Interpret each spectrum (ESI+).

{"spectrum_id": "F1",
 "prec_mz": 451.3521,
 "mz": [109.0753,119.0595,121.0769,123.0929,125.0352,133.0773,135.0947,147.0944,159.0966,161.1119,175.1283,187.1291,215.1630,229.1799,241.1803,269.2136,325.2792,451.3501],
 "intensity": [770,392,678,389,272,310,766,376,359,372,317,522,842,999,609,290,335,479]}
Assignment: Small ions: 119.0595 C7H7N2+, 109.0753 C6H9N2+. It comes off at 361 s.

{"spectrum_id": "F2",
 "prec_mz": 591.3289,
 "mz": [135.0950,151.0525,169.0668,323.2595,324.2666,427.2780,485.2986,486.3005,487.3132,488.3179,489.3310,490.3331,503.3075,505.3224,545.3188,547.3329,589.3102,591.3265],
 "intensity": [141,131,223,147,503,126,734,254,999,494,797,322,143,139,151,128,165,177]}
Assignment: Unassigned. It comes off at 357 s.

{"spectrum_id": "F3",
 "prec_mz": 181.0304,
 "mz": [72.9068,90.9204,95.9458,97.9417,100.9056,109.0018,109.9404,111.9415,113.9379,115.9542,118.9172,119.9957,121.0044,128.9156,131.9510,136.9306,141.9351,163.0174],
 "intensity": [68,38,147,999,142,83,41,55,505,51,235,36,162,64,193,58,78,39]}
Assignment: Reads as inorganic or metal-containing ion. It comes off at 583 s.

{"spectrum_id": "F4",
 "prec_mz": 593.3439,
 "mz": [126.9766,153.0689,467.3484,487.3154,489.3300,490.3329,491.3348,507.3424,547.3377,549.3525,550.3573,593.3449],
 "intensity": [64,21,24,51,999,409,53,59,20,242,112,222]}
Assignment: Best ion formula, uncertain: C34H50NaO7+. It comes off at 361 s.

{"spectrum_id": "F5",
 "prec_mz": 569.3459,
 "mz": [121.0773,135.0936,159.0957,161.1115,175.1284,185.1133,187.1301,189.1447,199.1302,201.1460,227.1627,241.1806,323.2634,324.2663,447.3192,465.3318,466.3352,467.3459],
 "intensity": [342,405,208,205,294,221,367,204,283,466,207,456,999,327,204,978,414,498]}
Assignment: No confident match or formula. It comes off at 371 s.

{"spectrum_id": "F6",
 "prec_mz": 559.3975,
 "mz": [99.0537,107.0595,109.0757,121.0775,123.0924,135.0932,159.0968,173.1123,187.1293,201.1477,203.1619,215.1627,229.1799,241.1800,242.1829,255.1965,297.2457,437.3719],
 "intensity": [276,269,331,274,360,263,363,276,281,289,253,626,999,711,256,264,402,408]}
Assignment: Small ions: 123.0924 C7H11N2+, 109.0757 C6H9N2+, 107.0595 C6H7N2+. It comes off at 332 s.

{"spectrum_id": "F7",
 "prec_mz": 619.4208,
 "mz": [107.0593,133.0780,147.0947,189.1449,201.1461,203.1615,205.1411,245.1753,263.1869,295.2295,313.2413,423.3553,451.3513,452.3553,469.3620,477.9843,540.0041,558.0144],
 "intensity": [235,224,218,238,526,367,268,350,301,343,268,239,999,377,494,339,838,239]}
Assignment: Unknown. It comes off at 343 s.

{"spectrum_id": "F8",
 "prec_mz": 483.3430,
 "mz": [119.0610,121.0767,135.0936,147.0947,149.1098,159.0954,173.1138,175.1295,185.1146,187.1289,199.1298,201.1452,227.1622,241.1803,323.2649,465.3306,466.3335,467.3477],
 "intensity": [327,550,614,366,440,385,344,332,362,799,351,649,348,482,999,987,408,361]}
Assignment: Mass differences fit H2O to 465.3306. It comes off at 388 s.

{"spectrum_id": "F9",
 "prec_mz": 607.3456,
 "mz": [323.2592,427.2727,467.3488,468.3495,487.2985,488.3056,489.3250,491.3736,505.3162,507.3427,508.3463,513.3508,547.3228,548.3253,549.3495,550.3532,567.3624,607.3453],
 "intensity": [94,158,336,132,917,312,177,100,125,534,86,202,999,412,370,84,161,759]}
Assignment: Mass differences fit C2H4O2 to 547.3228. It comes off at 347 s.

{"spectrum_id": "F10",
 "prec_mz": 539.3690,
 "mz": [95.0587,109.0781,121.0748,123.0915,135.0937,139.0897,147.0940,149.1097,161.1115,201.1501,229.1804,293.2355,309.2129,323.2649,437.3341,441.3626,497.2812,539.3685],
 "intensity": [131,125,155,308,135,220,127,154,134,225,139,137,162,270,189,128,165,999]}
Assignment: Small ions: 123.0915 C7H11N2+. It comes off at 346 s.

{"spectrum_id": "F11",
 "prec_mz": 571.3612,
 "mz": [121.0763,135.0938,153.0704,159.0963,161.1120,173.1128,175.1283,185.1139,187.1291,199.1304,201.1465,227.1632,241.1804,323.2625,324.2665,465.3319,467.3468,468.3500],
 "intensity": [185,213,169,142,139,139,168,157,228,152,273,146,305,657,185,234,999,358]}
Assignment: Small ions: 121.0763 C7H9N2+. It comes off at 348 s.

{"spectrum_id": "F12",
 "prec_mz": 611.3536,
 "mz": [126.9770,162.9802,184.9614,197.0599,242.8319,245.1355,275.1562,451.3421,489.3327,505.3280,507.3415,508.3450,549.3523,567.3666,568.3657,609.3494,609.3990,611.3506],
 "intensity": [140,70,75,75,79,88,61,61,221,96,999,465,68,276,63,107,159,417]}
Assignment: Likely formula C34H52O8 ([M+Na]+, ion C34H52NaO8+). It comes off at 419 s.

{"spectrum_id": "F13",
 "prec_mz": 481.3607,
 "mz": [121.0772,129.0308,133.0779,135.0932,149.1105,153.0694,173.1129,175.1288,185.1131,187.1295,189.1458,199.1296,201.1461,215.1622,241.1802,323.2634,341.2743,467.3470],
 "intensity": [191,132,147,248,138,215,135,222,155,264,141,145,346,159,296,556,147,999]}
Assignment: No confident match or formula. It comes off at 371 s.

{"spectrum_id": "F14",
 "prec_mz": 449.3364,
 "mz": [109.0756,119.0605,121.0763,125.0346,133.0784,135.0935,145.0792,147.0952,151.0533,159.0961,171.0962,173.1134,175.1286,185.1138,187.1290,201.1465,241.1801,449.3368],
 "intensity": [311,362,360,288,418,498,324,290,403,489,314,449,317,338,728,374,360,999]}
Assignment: Small ions: 125.0346 C5H5N2O2+, 121.0763 C7H9N2+, 119.0605 C7H7N2+, 109.0756 C6H9N2+. It comes off at 336 s.

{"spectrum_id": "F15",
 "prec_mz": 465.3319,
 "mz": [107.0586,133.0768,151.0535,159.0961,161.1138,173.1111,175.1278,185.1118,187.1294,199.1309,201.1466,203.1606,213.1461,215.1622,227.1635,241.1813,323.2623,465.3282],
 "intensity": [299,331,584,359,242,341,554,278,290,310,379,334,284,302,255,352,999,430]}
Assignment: Unknown. It comes off at 373 s.

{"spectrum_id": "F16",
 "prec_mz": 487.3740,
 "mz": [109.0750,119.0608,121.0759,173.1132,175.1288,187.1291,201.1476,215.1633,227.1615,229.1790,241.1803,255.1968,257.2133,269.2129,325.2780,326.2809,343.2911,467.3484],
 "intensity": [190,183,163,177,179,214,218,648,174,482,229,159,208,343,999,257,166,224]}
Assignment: Small ions: 121.0759 C7H9N2+, 119.0608 C7H7N2+. It comes off at 344 s.

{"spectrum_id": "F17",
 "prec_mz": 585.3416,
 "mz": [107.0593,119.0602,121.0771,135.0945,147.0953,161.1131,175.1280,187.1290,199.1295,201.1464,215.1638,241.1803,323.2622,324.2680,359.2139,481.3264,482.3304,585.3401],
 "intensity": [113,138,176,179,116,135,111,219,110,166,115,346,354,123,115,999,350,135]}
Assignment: Small ions: 119.0602 C7H7N2+. It comes off at 363 s.

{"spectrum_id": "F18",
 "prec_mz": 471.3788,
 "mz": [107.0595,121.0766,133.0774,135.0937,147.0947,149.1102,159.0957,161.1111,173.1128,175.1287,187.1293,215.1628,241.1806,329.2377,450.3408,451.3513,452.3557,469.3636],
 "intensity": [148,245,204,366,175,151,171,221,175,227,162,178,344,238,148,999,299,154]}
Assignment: No confident match or formula. It comes off at 334 s.

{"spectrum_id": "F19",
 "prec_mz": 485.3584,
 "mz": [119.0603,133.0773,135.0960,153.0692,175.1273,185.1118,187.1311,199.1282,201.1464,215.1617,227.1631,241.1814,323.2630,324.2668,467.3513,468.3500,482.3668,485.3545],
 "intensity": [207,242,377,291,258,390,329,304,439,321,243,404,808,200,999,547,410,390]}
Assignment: Small ions: 119.0603 C7H7N2+. It comes off at 379 s.

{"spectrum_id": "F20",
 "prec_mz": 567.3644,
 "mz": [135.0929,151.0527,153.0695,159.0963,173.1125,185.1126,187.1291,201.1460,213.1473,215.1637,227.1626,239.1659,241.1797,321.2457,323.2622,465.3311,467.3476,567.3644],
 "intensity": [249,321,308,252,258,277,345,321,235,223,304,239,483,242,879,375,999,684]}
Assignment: No annotation. It comes off at 341 s.

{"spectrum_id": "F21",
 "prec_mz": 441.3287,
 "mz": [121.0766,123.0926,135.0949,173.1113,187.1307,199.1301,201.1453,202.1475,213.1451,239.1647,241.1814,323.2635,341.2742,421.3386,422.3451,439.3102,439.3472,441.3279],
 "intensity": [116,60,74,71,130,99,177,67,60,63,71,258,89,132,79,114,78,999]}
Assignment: No confident match or formula. It comes off at 350 s.

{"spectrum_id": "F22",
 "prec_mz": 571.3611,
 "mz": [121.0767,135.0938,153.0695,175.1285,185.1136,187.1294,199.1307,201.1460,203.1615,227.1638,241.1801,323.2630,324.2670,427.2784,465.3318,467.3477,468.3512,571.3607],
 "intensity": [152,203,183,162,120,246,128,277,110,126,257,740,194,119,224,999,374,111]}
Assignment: No annotation. It comes off at 373 s.

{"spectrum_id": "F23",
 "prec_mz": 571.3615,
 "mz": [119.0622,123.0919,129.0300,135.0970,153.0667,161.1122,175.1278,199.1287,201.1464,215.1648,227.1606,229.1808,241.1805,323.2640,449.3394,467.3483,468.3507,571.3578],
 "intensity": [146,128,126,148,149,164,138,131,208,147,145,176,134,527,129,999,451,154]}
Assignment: Small ions: 123.0919 C7H11N2+. It comes off at 423 s.

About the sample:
Organism or sample type: Rhodofomes cajanderi
Instrument: impact HD
Setting: wild collected, mushroom festival, rural
Material: mushroom fruiting body tissue
Extract: methanol
Dataset: Mount Pisgah Mushrooms 2019 Samples
MassIVE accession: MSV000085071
